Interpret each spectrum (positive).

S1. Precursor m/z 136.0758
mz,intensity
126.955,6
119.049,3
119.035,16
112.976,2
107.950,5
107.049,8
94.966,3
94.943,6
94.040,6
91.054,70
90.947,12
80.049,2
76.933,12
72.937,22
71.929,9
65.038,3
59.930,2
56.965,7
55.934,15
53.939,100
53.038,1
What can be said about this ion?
The ion is C8H10NO+. Possibly formed in the source. Much of the strong signal is not assigned to this ion. Retention time: 1.0 min.

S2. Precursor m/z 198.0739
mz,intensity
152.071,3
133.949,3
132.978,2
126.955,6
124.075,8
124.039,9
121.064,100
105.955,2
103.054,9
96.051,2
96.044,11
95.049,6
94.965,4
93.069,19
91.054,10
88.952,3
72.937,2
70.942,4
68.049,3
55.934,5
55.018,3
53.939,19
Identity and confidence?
Best ion formula, uncertain: C7H13NNaO4+. Another ion of the same compound would help confirm this. Much of the strong signal is not assigned to this ion. Retention time: 1.2 min.

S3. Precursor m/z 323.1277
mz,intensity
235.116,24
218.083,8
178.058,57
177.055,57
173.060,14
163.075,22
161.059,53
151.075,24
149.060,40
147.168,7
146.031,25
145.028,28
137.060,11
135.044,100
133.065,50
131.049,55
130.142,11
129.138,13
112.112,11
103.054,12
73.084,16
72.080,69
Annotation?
Likely formula C20H18O4 ([M+H]+, ion C20H19O4+). Confidence 0.80. Retention time: 1.2 min.
Peak assignments: 177.055 C10H9O3+ | 173.060 C11H9O2+ | 163.075 C10H11O2+ | 161.059 C10H9O2+ | 151.075 C9H11O2+ | 149.060 C9H9O2+ | 145.028 C9H5O2+ | 137.060 C8H9O2+ | 135.044 C8H7O2+ | 133.065 C9H9O+ | 131.049 C9H7O+ | 103.054 C8H7+

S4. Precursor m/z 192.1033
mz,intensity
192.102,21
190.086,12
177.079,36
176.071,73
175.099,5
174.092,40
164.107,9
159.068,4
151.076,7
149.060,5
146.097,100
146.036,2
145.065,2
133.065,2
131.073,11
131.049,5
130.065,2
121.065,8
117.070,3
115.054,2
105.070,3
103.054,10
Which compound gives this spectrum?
Losses from the precursor: H2O to 174.092, CH2O2 to 146.097. Small ions: 164.107 C10H14NO+, 151.076 C9H11O2+, 146.097 C10H12N+, 121.065 C8H9O+, 103.054 C8H7+. Retention time: 1.3 min.

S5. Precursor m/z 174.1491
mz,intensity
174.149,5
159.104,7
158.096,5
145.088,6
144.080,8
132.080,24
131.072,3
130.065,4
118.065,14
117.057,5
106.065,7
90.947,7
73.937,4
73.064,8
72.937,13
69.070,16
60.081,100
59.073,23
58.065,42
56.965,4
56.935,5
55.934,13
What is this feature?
Likely formula C9H19NO2 ([M+H]+, ion C9H20NO2+). Confidence 0.77. Retention time: 1.4 min.
Peak assignments: 174.149 precursor | 73.064 C4H9O+ | 69.070 C5H9+ | 60.081 C3H10N+ | 58.065 C3H8N+
Chance of each structure for C9H19NO2 [M+H]+: [(1S)-1-carboxy-3-methylbutyl]-trimethylazanium, CC(C)CC(C(=O)[O-])[N+](C)(C)C, p=10% | not listed, p=90%

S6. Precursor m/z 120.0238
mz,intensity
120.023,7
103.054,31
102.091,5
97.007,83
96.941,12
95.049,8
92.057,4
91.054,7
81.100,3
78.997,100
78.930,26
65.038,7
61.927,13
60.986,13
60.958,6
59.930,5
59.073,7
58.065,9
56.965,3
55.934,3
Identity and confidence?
Not annotated. Retention time: 1.5 min.

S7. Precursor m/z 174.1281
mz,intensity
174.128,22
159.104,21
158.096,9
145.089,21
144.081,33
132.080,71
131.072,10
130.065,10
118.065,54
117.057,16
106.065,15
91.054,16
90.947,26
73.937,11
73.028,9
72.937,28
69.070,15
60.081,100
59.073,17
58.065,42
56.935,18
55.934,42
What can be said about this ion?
Likely formula C12H15N ([M+H]+, ion C12H16N+). Confidence 0.76. Retention time: 1.5 min.
Peak assignments: 174.128 precursor | 159.104 C11H13N+• | 158.096 C11H12N+ | 145.089 C10H11N+• | 144.081 C10H10N+ | 132.080 C9H10N+ | 131.072 C9H9N+• | 130.065 C9H8N+ | 118.065 C8H8N+ | 117.057 C8H7N+• | 106.065 C7H8N+ | 91.054 C7H7+ | 69.070 C5H9+ | 60.081 C3H10N+ | 58.065 C3H8N+
Chance of each structure for C12H15N [M+H]+: 2,2,4-Trimethyl-1,2-dihydroquinoline, CC1=CC(C)(C)Nc2ccccc21, p=43% | 2,2,3-trimethyl-1H-quinoline, CC1=Cc2ccccc2NC1(C)C, p=6% | not listed, p=51%

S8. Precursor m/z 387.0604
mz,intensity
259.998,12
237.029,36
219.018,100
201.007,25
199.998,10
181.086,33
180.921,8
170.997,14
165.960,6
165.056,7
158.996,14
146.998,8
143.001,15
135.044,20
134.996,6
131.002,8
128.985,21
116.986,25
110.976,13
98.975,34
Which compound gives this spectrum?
Reads as calcium adduct ion (CaC15H18NO7Na+). Confidence 0.51. Retention time: 1.5 min.

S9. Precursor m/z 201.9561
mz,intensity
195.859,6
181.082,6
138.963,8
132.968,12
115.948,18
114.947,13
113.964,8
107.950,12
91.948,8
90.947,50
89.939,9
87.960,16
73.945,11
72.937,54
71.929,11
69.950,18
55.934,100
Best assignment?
Reads as inorganic or metal-containing ion. Confidence 0.80. Retention time: 1.6 min.

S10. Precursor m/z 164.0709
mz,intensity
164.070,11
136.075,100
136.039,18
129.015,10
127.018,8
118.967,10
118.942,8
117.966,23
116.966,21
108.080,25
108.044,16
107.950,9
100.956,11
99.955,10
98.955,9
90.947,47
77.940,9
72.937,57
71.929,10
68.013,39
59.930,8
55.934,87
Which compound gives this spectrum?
Best ion formula, uncertain: C9H10NO2+. Another ion of the same compound would help confirm this. Much of the strong signal is not assigned to this ion. Retention time: 1.7 min.

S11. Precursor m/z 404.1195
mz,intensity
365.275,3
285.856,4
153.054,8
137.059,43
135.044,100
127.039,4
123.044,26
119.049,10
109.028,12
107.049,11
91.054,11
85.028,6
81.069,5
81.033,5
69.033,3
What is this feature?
Formula candidates: C16H22NO11+ 0.86. Top candidate: [M+NH4]+ of C16H18O11. If C16H22NO11+: assigned ions: 153.054 C8H9O3+, 137.059 C8H9O2+, 135.044 C8H7O2+, 127.039 C6H7O3+, 123.044 C7H7O2+, 119.049 C8H7O+, 109.028 C6H5O2+, 107.049 C7H7O+, 91.054 C7H7+, 85.028 C4H5O2+, 81.069 C6H9+, 81.033 C5H5O+. Retention time: 2.2 min.

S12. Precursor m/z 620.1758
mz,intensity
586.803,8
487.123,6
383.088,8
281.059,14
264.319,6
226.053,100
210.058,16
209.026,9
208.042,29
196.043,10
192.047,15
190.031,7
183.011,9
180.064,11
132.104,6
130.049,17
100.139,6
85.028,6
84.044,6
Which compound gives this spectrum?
Small ions: 130.049 C5H8NO3+, 85.028 C4H5O2+, 84.044 C4H6NO+. Retention time: 2.3 min.

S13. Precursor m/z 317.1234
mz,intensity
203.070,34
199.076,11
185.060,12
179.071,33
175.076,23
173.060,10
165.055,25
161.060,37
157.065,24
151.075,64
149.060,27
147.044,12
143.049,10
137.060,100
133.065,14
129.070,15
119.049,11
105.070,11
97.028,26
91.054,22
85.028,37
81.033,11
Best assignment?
[M+H]+ of C14H20O8; a weak lead is Hydroxytyrosol 1-O-glucoside, OCC1OC(OCCc2ccc(O)c(O)c2)C(O)C(O)C1O or something close to it. Confidence 0.56. Retention time: 2.4 min.
Peak assignments: 203.070 C12H11O3+ | 199.076 C13H11O2+ | 185.060 C12H9O2+ | 179.071 C10H11O3+ | 175.076 C11H11O2+ | 173.060 C11H9O2+ | 165.055 C9H9O3+ | 161.060 C10H9O2+ | 157.065 C11H9O+ | 151.075 C9H11O2+ | 149.060 C9H9O2+ | 147.044 C9H7O2+ | 143.049 C10H7O+ | 137.060 C8H9O2+ | 133.065 C9H9O+ | 129.070 C10H9+ | 119.049 C8H7O+ | 105.070 C8H9+ | 97.028 C5H5O2+ | 91.054 C7H7+ | 85.028 C4H5O2+ | 81.033 C5H5O+
Chance of each structure for C14H20O8 [M+H]+: Hydroxytyrosol 1-O-glucoside, OCC1OC(OCCc2ccc(O)c(O)c2)C(O)C(O)C1O, p=11% | not listed, p=89%

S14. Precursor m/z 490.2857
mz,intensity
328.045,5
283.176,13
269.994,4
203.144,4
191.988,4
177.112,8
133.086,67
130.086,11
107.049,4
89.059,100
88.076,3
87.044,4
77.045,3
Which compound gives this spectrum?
Small ions: 133.086 C6H13O3+, 130.086 C6H12NO2+, 89.059 C4H9O2+. Retention time: 3.0 min.

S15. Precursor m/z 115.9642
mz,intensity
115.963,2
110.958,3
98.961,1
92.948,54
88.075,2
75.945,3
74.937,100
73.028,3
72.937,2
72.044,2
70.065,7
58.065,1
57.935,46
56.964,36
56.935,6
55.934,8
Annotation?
Reads as nickel adduct ion (NiC2H4NO+). Confidence 0.82. Retention time: 3.1 min.

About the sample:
Sample origin: Piper nigrum
Preparation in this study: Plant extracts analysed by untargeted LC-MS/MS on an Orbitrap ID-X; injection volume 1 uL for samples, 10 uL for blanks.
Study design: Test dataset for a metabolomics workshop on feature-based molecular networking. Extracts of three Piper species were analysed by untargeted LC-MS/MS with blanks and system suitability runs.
Method: Orbitrap ID-X, LC-MS/MS
Data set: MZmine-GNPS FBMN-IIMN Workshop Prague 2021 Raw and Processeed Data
